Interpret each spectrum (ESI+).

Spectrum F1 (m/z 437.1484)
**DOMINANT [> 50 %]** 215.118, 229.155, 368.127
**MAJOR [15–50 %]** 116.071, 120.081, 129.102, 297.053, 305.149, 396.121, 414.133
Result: Fragments with one fitting formula: 120.081 C8H10N+, 116.071 C5H10NO2+. Elutes at 2.7 min.

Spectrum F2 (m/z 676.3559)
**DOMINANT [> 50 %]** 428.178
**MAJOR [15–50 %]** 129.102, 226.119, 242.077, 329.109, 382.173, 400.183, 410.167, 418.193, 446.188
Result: No confident match or formula. Elutes at 2.7 min.

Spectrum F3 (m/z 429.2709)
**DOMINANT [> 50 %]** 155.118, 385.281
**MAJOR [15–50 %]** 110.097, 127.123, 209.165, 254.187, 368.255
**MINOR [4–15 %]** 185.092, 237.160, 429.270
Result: Neutral losses: CO2 to 385.281. Tentative composition C20H37N4O6+. Elutes at 2.7 min.

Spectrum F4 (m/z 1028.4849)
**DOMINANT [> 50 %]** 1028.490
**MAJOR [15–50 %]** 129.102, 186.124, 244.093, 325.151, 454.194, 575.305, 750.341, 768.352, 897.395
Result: Unknown. Elutes at 2.7 min.

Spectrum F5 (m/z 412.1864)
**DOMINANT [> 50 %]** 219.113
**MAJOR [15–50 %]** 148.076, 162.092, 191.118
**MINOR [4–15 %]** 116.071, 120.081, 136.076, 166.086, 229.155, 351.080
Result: Likely formula C22H25N3O5 ([M+H]+, ion C22H26N3O5+). Elutes at 2.7 min.

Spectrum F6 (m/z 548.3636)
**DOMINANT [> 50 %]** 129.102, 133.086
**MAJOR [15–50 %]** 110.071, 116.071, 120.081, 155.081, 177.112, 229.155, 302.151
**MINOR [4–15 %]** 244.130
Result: Fragments with one fitting formula: 155.081 C7H11N2O2+, 133.086 C6H13O3+, 120.081 C8H10N+, 116.071 C5H10NO2+, 110.071 C5H8N3+. Elutes at 2.7 min.

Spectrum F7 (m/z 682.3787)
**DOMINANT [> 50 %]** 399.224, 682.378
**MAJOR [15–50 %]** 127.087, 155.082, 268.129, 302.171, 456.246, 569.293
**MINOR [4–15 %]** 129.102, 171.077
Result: Fragments with one fitting formula: 171.077 C7H11N2O3+, 155.082 C7H11N2O2+, 127.087 C6H11N2O+. Elutes at 2.8 min.

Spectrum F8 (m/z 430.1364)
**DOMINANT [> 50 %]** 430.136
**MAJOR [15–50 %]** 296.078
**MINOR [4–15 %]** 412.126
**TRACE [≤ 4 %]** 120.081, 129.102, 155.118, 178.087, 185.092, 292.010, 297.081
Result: Neutral losses: H2O to 412.126. [M+H]+ of C19H19N5O7; best candidate, uncertain: O=c1[nH]c(=O)c2nc(-c3c[nH]c4ccccc34)c(=O)n(CC(O)C(O)C(O)CO)c2[nH]1. Likely class: Pteridines and derivatives. Elutes at 2.8 min.
Chance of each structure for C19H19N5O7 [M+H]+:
O=c1[nH]c(=O)c2nc(-c3c[nH]c4ccccc34)c(=O)n(CC(O)C(O)C(O)CO)c2[nH]1 0.60
something else 0.40

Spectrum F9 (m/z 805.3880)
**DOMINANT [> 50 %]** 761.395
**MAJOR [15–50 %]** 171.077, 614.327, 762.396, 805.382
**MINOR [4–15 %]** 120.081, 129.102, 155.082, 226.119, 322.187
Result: Fragments with one fitting formula: 171.077 C7H11N2O3+, 155.082 C7H11N2O2+, 120.081 C8H10N+. Elutes at 2.8 min.

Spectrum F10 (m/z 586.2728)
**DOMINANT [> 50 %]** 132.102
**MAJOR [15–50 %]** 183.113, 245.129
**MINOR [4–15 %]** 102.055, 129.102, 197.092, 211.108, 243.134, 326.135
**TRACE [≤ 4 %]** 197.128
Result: Tentative composition C25H40N5O11+. Another ion of the same compound would help confirm this. Elutes at 2.8 min.

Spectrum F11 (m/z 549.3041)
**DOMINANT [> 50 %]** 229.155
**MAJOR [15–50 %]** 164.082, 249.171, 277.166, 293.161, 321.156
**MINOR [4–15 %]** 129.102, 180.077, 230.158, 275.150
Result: Likely formula C26H40N6O7 ([M+H]+, ion C26H41N6O7+). Elutes at 2.8 min.

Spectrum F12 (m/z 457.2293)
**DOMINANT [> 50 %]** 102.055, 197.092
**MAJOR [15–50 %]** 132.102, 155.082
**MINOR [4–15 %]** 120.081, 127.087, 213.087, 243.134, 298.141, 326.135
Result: Likely formula C20H32N4O8 ([M+H]+, ion C20H33N4O8+). Elutes at 2.8 min.

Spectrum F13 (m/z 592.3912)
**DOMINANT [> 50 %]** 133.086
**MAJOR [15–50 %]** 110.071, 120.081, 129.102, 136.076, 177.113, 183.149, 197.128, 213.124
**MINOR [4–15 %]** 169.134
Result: Tentative composition C26H58NO13+. A better scan would help confirm this. Elutes at 2.9 min.

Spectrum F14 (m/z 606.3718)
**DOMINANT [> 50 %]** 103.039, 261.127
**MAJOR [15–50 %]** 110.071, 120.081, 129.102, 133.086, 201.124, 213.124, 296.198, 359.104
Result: Fragments with one fitting formula: 133.086 C6H13O3+, 120.081 C8H10N+, 110.071 C5H8N3+, 103.039 C4H7O3+. Ranked ion formulas (unconfirmed): C27H52N5O10+ (score 0.09, explains 90%). Elutes at 2.9 min.

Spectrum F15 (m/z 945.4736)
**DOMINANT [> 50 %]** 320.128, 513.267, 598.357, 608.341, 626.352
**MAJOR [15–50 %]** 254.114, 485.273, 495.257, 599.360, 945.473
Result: Tentative composition C48H65N8O12+. Another ion of the same compound would help confirm this. Elutes at 3.0 min.

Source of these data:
Organism: Pseudomonas sp. GV058
MS platform: Q Exactive
Preparation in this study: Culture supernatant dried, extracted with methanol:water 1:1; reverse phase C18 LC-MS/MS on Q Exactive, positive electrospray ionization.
Sample metadata: extract: methanol-water (1:1); strain: Pseudomonas sp. GV058; material: culture supernatant; method: C18 reverse phase, positive mode, Q Exactive; medium: R2A
Study: Populus trees 153 microbial isolates
Tags: Populus tree, Plant-microbiome
MassIVE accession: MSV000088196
